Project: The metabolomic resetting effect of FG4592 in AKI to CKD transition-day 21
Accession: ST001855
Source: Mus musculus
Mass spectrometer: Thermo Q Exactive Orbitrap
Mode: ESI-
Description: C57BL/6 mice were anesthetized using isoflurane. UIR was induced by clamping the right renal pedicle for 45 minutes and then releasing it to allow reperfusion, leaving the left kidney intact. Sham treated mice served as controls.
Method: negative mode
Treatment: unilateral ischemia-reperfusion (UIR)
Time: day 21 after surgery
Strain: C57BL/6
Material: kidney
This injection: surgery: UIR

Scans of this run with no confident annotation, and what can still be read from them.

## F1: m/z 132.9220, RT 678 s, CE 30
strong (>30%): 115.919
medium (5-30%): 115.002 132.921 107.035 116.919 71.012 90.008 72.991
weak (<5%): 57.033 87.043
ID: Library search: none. Formula: undetermined. The spectrum may be mixed.

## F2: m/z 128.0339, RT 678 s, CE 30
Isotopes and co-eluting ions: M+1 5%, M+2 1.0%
strong (>30%): 128.034 [C5H6NO3- precursor]
weak (<5%): 85.028 [C4H5O2- (HNCO lost)] 82.028 [C4H4NO- (CH2O2 lost)] 84.044 [C4H6NO- (CO2 lost)] 101.023 [C4H5O3- (HCN lost)]
ID: The ion is C5H6NO3-. A better scan would help confirm this.

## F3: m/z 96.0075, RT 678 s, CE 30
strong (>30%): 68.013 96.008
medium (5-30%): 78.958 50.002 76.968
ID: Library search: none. Formula: undetermined. Losses from the precursor: CO to 68.013, CH2O2 to 50.002. By mass alone: 68.013 C3H2NO-.

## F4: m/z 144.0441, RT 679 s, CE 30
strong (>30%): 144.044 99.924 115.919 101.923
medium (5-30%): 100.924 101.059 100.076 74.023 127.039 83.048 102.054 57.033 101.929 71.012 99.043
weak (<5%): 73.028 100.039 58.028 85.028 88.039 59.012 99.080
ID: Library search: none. Formula: undetermined. The spectrum may be mixed.

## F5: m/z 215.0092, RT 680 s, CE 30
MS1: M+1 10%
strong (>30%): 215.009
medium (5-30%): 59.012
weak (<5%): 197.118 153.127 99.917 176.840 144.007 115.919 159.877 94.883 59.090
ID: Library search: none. Formula candidates: C8H8O5P- 0.46. By mass alone: 59.012 C2H3O2-.

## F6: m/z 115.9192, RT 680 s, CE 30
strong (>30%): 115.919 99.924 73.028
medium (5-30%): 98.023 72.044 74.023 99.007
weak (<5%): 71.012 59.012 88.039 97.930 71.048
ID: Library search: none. Formula: undetermined. The spectrum may be mixed.

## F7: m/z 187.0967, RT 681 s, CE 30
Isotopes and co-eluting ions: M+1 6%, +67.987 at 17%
strong (>30%): 125.096 [C8H13O- (CH2O3 lost)] 187.096 [C9H15O4- precursor]
medium (5-30%): 130.086 169.086 [C9H13O3- (H2O lost)]
weak (<5%): 59.012 [C2H3O2- acetate or sugar cross-ring ion] 97.064 126.099 125.059 57.987 156.043
ID: [M-H]- of C9H16O4, probably Azelaic acid, O=C(O)CCCCCCCC(=O)O. Likely class: Fatty Acyls. A better scan would help confirm this.
Structure candidates for C9H16O4 [M-H]-, most likely first: Azelaic acid, O=C(O)CCCCCCCC(=O)O 0.84; something else 0.16

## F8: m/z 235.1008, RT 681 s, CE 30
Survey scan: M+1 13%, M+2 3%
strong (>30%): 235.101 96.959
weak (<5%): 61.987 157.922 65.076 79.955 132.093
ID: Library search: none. Formula candidates: C10H19O4S- 0.71. If right, neutral C10H20O4S, [M-H]-.

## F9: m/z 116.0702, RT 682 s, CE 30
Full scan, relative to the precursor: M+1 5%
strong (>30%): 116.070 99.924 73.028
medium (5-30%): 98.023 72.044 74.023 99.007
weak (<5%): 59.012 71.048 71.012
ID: Ion C5H10NO2-, likely [M-H]- of C5H11NO2; structure open.

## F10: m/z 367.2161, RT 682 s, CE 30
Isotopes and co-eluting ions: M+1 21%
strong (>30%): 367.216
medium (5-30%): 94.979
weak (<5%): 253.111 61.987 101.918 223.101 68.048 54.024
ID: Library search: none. Formula candidates: C16H36N2O3PS- 0.13.

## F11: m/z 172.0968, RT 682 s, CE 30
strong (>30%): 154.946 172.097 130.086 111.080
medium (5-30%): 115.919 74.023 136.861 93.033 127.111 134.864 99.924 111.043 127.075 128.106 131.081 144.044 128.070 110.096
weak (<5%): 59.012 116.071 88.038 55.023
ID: Ion C8H14NO3-, likely [M-H]- of C8H15NO3; structure open. The spectrum may be mixed.

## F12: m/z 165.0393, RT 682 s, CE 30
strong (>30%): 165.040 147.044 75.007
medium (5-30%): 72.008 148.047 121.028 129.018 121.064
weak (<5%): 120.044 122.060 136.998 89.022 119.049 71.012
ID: The ion is C5H9O6-. The spectrum may be mixed.

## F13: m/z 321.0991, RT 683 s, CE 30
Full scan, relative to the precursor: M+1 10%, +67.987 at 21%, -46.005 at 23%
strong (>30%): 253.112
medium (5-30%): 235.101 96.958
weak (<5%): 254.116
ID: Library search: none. Formula candidates: C13H21O7S- 0.08.

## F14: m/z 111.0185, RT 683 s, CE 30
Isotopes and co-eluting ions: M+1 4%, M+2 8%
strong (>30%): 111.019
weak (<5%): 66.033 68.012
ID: Ion formula probably C4H3N2O2-. A better scan would help confirm this.

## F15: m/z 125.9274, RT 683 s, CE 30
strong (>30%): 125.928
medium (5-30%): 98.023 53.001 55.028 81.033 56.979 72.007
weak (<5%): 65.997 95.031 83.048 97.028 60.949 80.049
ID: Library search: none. Formula: undetermined. The spectrum may be mixed.

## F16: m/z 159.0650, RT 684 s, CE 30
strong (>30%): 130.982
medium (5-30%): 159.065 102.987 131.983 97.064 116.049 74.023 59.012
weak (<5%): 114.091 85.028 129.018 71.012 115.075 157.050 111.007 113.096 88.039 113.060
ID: Ion formula probably C7H11O4-. Much of the strong signal is not assigned to this ion. The spectrum may be mixed.

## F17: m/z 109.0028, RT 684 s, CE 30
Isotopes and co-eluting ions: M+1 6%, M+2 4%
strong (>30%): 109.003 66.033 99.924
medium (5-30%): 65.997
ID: Ion formula probably C4HN2O2-. Possibly formed in the source.

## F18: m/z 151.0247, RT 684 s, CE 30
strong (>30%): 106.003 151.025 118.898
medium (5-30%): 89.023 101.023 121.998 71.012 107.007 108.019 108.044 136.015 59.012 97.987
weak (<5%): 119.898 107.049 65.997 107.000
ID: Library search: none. Formula: undetermined. Losses from the precursor: CH3NO to 106.003. By mass alone: 89.023 C3H5O3-, 71.012 C3H3O2-, 59.012 C2H3O2-. Often a marker: 89.023 (lactate); isomers are possible. The spectrum may be mixed.

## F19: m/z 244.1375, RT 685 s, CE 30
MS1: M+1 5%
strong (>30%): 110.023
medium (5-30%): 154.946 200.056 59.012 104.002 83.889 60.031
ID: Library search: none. Formula candidates: C12H22NO2S- 0.11. By mass alone: 59.012 C2H3O2-.

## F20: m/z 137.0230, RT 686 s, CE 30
strong (>30%): 93.033 [C6H5O- (CO2 lost)] 109.003 137.023 [C7H5O3- precursor]
medium (5-30%): 93.044 94.028 65.997 92.049 94.036
weak (<5%): 108.044 99.924
ID: Ion C7H5O3-, likely [M-H]- of C7H6O3; structure open. A better scan would help confirm this. The spectrum may be mixed.
Structure candidates for C7H6O3 [M-H]-, most likely first: Salicylic acid, O=C(O)c1ccccc1O 0.28; 3-hydroxybenzoic acid, O=C(O)c1cccc(O)c1 0.10; 4-Hydroxybenzoic acid, O=C(O)c1ccc(O)cc1 0.09; something else 0.53

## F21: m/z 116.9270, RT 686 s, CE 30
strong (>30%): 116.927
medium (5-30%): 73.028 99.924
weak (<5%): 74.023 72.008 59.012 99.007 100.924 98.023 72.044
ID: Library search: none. Formula: undetermined.

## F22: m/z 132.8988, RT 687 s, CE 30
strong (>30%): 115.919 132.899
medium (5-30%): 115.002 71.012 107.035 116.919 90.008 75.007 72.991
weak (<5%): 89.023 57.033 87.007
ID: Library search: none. Formula: undetermined. The spectrum may be mixed.
